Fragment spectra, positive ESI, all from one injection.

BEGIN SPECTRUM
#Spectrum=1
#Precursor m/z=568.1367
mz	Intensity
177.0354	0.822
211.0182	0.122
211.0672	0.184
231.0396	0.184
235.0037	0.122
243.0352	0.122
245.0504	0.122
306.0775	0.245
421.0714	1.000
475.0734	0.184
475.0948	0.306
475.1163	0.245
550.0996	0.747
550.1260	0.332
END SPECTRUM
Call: Mass differences fit H2O to 550.1260. Formula candidates: C27H26N3O9S+ (score 0.19, explains 100%). Retention time: 456 s.

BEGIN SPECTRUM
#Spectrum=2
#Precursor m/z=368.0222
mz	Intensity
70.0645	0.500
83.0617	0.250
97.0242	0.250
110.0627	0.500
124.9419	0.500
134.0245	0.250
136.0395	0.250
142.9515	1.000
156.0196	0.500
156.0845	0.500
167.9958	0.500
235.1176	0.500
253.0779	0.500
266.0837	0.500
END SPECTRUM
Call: By mass alone: 83.0617 C4H7N2+, 70.0645 C4H8N+. The spectrum may be mixed. Retention time: 451 s.

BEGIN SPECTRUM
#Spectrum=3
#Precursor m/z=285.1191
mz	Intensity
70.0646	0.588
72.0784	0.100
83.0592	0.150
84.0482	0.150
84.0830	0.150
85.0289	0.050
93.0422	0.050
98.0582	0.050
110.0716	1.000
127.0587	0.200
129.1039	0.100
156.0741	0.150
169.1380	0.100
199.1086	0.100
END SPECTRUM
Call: Likely formula C11H16N4O5 ([M+H]+, ion C11H17N4O5+). A better scan would help confirm this. The spectrum may be mixed. Retention time: 467 s.
Chance of each structure for C11H16N4O5 [M+H]+: 0.45 gamma-Glu-His, NC(CCC(=O)NC(Cc1cnc[nH]1)C(=O)O)C(=O)O; 0.55 none of these
Annotated peaks: 199.1086 = C9H15N2O3+; 110.0716 = C5H8N3+; 85.0289 = C4H5O2+; 83.0592 = C4H7N2+; 70.0646 = C4H8N+

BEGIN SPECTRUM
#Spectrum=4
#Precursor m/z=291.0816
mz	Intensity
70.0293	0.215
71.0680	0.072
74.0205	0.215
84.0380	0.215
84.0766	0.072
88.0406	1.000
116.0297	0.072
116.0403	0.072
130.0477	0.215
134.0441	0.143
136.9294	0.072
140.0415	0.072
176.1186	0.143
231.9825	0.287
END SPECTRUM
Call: By mass alone: 88.0406 C3H6NO2+, 70.0293 C3H4NO+. Retention time: 460 s.

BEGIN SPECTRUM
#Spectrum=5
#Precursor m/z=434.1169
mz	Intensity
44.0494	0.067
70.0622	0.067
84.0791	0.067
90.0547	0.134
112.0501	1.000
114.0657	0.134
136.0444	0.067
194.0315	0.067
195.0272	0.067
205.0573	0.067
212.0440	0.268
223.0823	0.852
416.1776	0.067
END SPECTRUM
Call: By mass alone: 90.0547 C3H8NO2+, 84.0791 C5H10N+, 44.0494 C2H6N+. Formula candidates: C19H20N3O9+ (score 0.09, explains 85%). Retention time: 459 s.

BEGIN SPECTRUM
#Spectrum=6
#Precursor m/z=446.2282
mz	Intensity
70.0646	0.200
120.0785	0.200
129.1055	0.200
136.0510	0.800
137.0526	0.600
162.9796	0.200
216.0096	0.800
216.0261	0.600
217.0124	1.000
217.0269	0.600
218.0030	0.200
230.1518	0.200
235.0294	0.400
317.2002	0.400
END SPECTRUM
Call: By mass alone: 70.0646 C4H8N+. The spectrum may be mixed. Retention time: 459 s.

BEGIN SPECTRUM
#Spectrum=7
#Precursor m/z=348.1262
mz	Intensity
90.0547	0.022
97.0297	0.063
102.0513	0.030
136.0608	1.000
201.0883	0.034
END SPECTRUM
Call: By mass alone: 97.0297 C5H5O2+. Formula candidates: C12H23NNaO9+ (score 0.31, explains 91%). Retention time: 464 s.

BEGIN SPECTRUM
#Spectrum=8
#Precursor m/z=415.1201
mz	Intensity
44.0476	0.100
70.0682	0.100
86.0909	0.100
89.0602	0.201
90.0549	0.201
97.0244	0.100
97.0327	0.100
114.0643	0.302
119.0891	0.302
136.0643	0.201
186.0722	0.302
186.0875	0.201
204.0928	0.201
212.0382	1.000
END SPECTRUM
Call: By mass alone: 90.0549 C3H8NO2+, 89.0602 C4H9O2+. Retention time: 458 s.

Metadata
Organism: Homo sapiens
MS platform: ABI Sciex 6600 TripleTOF
Study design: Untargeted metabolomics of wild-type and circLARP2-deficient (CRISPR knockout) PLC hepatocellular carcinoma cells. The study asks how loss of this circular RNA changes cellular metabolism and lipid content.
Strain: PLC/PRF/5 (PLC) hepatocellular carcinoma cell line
Material: Cultured cells
Genotype: circLARP2 knockout
Sample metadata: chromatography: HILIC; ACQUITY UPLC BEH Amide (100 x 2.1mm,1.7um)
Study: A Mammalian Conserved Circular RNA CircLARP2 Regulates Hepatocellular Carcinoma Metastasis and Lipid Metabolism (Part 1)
